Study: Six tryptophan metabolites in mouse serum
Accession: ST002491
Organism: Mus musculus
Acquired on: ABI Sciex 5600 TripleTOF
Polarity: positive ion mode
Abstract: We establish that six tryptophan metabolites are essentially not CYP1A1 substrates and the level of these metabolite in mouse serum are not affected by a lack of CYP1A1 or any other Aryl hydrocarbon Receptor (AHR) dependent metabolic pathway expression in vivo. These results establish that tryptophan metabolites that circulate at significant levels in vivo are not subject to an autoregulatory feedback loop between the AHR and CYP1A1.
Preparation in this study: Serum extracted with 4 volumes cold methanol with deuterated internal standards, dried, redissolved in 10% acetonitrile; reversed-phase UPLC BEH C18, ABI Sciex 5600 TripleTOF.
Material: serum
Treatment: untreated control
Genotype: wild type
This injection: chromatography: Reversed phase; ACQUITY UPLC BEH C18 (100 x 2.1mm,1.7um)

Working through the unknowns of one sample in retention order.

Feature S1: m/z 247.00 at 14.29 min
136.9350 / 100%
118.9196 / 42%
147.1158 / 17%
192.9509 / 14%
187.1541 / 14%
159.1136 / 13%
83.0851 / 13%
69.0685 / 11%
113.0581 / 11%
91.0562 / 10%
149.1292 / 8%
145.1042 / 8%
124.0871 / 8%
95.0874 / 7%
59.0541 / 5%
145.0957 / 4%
Reads as inorganic or metal-containing ion. A better scan would help confirm this.

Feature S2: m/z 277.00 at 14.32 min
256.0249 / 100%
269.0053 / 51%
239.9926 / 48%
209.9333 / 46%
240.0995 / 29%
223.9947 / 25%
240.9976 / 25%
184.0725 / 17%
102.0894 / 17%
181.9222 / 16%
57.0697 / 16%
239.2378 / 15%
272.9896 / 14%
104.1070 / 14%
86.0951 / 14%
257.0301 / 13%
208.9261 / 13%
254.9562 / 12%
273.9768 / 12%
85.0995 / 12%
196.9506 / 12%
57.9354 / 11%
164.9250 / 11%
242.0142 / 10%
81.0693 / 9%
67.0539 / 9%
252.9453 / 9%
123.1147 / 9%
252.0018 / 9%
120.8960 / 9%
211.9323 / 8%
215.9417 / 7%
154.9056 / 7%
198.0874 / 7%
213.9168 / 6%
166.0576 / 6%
Not annotated.

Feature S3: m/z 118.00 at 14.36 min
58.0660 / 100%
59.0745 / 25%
Reads as inorganic or metal-containing ion. A better scan would help confirm this.

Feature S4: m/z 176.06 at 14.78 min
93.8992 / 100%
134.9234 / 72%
Reads as inorganic or metal-containing ion. A better scan would help confirm this.

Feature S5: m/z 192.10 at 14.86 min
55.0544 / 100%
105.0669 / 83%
Reads as inorganic or metal-containing ion. A better scan would help confirm this.

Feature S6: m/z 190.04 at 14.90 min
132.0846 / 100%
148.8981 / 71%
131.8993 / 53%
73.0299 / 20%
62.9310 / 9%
Reads as inorganic or metal-containing ion. A better scan would help confirm this.

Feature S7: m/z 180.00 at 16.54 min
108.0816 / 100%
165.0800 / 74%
Reads as inorganic or metal-containing ion. A better scan would help confirm this.

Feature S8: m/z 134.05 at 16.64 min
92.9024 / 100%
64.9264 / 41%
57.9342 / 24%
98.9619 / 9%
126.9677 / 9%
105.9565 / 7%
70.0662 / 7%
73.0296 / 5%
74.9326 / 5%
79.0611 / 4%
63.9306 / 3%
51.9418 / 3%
Reads as inorganic or metal-containing ion.

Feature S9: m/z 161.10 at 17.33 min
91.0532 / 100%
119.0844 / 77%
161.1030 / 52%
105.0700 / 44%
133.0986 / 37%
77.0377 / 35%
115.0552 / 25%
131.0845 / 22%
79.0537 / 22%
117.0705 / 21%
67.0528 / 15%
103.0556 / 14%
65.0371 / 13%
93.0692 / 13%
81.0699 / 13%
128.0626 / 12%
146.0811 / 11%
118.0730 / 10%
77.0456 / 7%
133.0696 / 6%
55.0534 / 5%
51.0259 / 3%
No confident match or formula. The spectrum may be mixed.

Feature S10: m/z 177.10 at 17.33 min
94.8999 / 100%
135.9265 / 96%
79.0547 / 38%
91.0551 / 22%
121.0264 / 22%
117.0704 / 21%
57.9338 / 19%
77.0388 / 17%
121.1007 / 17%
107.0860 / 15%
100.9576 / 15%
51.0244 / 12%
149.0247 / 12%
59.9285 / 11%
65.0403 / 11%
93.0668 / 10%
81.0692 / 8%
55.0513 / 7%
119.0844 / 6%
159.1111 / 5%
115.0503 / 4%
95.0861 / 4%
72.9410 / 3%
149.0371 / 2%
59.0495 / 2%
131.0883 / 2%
Not annotated.

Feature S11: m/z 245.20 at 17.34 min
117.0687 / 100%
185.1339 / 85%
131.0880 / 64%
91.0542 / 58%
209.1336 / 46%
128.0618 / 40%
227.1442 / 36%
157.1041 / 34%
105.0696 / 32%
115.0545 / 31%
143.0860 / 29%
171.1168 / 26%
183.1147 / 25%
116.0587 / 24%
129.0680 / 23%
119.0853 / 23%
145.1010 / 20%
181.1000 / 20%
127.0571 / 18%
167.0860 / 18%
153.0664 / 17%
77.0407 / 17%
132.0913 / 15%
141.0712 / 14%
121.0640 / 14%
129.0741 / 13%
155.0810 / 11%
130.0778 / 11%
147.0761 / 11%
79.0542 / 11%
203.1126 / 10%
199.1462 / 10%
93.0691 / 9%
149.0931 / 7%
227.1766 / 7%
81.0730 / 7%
Reads as inorganic or metal-containing ion. A better scan would help confirm this.

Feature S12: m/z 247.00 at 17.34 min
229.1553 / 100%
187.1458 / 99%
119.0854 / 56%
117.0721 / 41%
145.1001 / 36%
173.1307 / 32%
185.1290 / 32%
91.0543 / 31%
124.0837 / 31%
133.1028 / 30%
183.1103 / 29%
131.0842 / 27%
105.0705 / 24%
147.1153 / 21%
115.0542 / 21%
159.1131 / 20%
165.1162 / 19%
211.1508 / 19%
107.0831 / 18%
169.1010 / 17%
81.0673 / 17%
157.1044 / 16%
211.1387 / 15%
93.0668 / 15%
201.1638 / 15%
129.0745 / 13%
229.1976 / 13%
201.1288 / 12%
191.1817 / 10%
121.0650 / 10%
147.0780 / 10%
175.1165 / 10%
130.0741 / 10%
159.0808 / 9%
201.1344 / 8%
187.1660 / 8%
Reads as inorganic or metal-containing ion. A better scan would help confirm this.

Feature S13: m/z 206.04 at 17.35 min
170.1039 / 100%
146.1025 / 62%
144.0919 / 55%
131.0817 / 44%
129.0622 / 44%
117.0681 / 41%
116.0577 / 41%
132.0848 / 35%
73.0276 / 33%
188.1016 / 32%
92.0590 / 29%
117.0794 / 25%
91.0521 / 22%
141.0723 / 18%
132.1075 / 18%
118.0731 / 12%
Not annotated.

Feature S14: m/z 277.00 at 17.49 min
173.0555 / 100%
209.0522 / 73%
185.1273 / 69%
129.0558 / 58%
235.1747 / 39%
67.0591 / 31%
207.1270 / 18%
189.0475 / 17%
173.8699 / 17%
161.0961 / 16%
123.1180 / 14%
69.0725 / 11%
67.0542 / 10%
Unassigned.

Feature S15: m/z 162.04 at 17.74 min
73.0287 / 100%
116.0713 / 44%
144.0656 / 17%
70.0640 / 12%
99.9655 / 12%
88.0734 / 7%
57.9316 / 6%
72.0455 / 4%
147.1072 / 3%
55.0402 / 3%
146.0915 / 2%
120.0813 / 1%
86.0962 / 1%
Unknown.

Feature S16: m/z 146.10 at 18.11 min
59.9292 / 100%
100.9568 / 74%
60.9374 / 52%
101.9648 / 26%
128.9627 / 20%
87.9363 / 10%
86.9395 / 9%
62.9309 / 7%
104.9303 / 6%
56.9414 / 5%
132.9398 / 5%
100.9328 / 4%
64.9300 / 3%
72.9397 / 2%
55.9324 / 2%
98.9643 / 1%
Reads as inorganic or metal-containing ion.
